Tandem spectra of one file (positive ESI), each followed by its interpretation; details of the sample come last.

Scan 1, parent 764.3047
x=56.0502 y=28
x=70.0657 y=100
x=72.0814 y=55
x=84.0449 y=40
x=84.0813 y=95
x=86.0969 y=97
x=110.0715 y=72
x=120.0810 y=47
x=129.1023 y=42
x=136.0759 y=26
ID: By mass alone: 120.0810 C8H10N+, 110.0715 C5H8N3+, 86.0969 C5H12N+, 84.0813 C5H10N+, 84.0449 C4H6NO+, 72.0814 C4H10N+, 70.0657 C4H8N+, 56.0502 C3H6N+. No formula scored well. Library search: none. Observed at 6.0 min.

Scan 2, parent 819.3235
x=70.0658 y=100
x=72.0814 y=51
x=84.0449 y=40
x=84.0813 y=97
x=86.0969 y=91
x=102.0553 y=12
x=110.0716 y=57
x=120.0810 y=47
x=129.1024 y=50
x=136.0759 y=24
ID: By mass alone: 120.0810 C8H10N+, 110.0716 C5H8N3+, 102.0553 C4H8NO2+, 86.0969 C5H12N+, 84.0813 C5H10N+, 84.0449 C4H6NO+, 72.0814 C4H10N+, 70.0658 C4H8N+. No formula scored well. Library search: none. Observed at 5.9 min.

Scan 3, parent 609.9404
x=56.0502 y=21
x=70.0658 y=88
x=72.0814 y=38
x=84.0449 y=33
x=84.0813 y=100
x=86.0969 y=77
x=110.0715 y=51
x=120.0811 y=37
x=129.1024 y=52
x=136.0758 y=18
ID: By mass alone: 120.0811 C8H10N+, 110.0715 C5H8N3+, 86.0969 C5H12N+, 84.0813 C5H10N+, 84.0449 C4H6NO+, 72.0814 C4H10N+, 70.0658 C4H8N+, 56.0502 C3H6N+. No formula scored well. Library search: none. Observed at 6.0 min.

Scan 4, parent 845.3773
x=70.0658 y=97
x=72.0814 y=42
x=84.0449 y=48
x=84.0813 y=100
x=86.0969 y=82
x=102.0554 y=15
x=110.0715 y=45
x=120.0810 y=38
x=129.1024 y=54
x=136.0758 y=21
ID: By mass alone: 120.0810 C8H10N+, 110.0715 C5H8N3+, 102.0554 C4H8NO2+, 86.0969 C5H12N+, 84.0813 C5H10N+, 84.0449 C4H6NO+, 72.0814 C4H10N+, 70.0658 C4H8N+. No formula scored well. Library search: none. Observed at 6.1 min.

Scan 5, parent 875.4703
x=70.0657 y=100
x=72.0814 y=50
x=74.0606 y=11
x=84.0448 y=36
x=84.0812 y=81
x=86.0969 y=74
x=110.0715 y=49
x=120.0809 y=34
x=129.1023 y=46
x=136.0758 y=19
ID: By mass alone: 120.0809 C8H10N+, 110.0715 C5H8N3+, 86.0969 C5H12N+, 84.0812 C5H10N+, 84.0448 C4H6NO+, 74.0606 C3H8NO+, 72.0814 C4H10N+, 70.0657 C4H8N+. No formula scored well. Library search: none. Observed at 6.1 min.

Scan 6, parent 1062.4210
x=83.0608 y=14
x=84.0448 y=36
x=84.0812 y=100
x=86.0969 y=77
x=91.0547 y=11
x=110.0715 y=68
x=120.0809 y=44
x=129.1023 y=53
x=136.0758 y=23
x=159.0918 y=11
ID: By mass alone: 159.0918 C10H11N2+, 120.0809 C8H10N+, 110.0715 C5H8N3+, 91.0547 C7H7+, 86.0969 C5H12N+, 84.0812 C5H10N+, 84.0448 C4H6NO+, 83.0608 C4H7N2+. No formula scored well. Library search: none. Observed at 5.9 min.

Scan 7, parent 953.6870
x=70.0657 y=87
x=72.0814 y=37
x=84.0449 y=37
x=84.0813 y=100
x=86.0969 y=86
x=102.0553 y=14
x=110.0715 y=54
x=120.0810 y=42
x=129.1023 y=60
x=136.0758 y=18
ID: By mass alone: 120.0810 C8H10N+, 110.0715 C5H8N3+, 102.0553 C4H8NO2+, 86.0969 C5H12N+, 84.0813 C5H10N+, 84.0449 C4H6NO+, 72.0814 C4H10N+, 70.0657 C4H8N+. No formula scored well. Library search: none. Observed at 5.9 min.

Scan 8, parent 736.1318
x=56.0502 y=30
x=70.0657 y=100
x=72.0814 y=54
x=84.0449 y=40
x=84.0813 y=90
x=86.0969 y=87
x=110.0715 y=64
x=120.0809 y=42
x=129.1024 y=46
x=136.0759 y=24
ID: By mass alone: 120.0809 C8H10N+, 110.0715 C5H8N3+, 86.0969 C5H12N+, 84.0813 C5H10N+, 84.0449 C4H6NO+, 72.0814 C4H10N+, 70.0657 C4H8N+, 56.0502 C3H6N+. No formula scored well. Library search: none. Observed at 6.0 min.

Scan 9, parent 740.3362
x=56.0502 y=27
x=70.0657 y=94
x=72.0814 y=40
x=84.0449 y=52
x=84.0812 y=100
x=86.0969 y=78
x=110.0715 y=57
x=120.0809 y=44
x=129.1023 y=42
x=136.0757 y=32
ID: By mass alone: 120.0809 C8H10N+, 110.0715 C5H8N3+, 86.0969 C5H12N+, 84.0812 C5H10N+, 84.0449 C4H6NO+, 72.0814 C4H10N+, 70.0657 C4H8N+, 56.0502 C3H6N+. No formula scored well. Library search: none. Observed at 6.1 min.

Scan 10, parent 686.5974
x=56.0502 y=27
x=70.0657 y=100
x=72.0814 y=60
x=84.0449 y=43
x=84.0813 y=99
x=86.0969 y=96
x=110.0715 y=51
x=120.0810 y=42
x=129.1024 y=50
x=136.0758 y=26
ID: By mass alone: 120.0810 C8H10N+, 110.0715 C5H8N3+, 86.0969 C5H12N+, 84.0813 C5H10N+, 84.0449 C4H6NO+, 72.0814 C4H10N+, 70.0657 C4H8N+, 56.0502 C3H6N+. No formula scored well. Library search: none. Observed at 5.9 min.

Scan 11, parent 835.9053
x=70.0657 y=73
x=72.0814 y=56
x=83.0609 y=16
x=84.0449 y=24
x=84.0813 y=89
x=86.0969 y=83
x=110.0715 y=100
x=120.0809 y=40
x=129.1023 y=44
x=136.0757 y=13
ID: By mass alone: 120.0809 C8H10N+, 110.0715 C5H8N3+, 86.0969 C5H12N+, 84.0813 C5H10N+, 84.0449 C4H6NO+, 83.0609 C4H7N2+, 72.0814 C4H10N+, 70.0657 C4H8N+. No formula scored well. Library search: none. Observed at 5.9 min.

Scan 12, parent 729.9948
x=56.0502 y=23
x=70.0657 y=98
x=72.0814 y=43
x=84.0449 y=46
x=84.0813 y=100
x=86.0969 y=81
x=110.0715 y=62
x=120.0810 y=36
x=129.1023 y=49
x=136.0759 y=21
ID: By mass alone: 120.0810 C8H10N+, 110.0715 C5H8N3+, 86.0969 C5H12N+, 84.0813 C5H10N+, 84.0449 C4H6NO+, 72.0814 C4H10N+, 70.0657 C4H8N+, 56.0502 C3H6N+. No formula scored well. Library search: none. Observed at 6.1 min.

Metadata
Organism: Golden Syrian hamster
Acquired on: Q Exactive Plus
Run details: treatment: no antibiotics; health: infected with Leishmania donovani; material: liver; method: C8 column, positive mode, Q Exactive Plus
Data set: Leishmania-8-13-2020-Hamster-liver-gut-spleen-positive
